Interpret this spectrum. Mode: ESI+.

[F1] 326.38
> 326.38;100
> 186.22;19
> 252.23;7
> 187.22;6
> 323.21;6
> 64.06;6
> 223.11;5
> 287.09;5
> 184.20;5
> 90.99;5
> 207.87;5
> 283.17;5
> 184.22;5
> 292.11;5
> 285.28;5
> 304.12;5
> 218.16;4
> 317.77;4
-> Tentatively Didecyl-dimethylammonium, CCCCCCCCCC[N+](C)(C)CCCCCCCCCC or a related isomer (C22H48N, [M]+). tR 806 s.

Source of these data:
Organism listed for the study: Microbial and fungal isolates from lichen
Acquired on: maXis
Preparation in this study: Agar plugs extracted with 4:1 ethyl acetate-methanol plus 0.1% TFA, sonicated, dried, resuspended in acetonitrile; UHPLC Kinetex C18 with water/acetonitrile formic acid gradient, maXis Q-TOF, ESI positive, data-dependent MS/MS.
Material: agar culture extract
Title: Lichen isolates
Accession: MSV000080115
